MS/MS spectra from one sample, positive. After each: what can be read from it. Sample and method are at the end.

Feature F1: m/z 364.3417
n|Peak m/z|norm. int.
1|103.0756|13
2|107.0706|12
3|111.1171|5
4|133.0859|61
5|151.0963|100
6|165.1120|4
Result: Fragments with one fitting formula: 133.0859 C6H13O3+, 107.0706 C4H11O3+, 103.0756 C5H11O2+. Often a marker: 133.0859 (polyethylene glycol unit); isomers are possible. It comes off at 399 s.

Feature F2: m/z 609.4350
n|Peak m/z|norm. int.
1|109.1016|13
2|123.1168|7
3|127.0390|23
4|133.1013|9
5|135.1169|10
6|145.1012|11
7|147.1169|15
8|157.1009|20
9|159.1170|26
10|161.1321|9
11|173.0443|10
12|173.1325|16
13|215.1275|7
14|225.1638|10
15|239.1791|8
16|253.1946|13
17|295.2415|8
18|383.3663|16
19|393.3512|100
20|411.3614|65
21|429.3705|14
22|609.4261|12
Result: Fragments with one fitting formula: 159.1170 C12H15+, 157.1009 C12H13+, 127.0390 C6H7O3+. It comes off at 401 s.

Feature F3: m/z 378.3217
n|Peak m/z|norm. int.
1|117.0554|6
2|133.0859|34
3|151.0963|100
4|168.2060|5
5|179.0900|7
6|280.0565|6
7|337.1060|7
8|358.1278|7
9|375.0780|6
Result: Fragments with one fitting formula: 133.0859 C6H13O3+. Often a marker: 133.0859 (polyethylene glycol unit); isomers are possible. It comes off at 402 s.

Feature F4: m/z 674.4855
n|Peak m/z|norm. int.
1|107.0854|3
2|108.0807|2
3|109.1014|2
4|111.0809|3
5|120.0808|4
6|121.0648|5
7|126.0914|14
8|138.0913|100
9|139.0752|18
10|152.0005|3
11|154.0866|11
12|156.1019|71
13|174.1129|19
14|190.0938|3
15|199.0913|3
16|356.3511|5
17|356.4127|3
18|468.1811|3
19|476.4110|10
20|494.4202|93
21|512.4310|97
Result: Fragments with one fitting formula: 174.1129 C8H16NO3+, 156.1019 C8H14NO2+, 138.0913 C8H12NO+. It comes off at 399 s.

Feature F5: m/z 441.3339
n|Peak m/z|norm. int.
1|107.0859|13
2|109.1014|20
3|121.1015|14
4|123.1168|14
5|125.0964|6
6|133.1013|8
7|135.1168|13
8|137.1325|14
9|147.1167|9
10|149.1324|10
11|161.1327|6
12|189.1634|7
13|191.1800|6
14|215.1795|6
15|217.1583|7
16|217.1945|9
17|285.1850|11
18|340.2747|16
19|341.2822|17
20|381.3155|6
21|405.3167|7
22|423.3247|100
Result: Fragments with one fitting formula: 123.1168 C9H15+, 121.1015 C9H13+, 109.1014 C8H13+. It comes off at 402 s.

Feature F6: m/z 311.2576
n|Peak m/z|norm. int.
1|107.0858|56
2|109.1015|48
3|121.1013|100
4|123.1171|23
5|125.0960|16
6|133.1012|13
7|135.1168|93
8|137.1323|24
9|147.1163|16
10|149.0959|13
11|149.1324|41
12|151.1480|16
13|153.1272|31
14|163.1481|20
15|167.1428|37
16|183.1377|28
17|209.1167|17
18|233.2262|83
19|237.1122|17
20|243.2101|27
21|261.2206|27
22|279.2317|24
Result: Fragments with one fitting formula: 135.1168 C10H15+, 121.1013 C9H13+, 107.0858 C8H11+. It comes off at 399 s.

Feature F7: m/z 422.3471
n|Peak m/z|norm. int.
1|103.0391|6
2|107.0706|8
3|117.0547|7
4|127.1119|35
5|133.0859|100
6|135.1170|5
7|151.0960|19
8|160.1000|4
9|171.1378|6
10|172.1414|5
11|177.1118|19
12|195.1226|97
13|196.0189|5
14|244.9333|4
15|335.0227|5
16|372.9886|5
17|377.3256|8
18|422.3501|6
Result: Fragments with one fitting formula: 133.0859 C6H13O3+, 127.1119 C8H15O+, 107.0706 C4H11O3+. Often a marker: 133.0859 (polyethylene glycol unit); isomers are possible. It comes off at 399 s.

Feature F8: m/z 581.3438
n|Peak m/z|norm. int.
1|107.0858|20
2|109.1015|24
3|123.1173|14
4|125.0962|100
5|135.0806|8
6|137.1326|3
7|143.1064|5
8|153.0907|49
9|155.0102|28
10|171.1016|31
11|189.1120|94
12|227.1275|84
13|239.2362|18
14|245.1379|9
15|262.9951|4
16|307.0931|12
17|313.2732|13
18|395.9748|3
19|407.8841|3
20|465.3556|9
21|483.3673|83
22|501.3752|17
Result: Fragments with one fitting formula: 171.1016 C9H15O3+, 125.0962 C8H13O+, 109.1015 C8H13+. It comes off at 403 s.

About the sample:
Organisms in the study include: Homo sapiens, Felis catus
Mass spectrometer: qExactive
Sample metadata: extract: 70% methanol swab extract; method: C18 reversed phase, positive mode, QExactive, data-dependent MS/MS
Dataset: Fermentation Festival Samples GNPS
Keywords: Fermentation
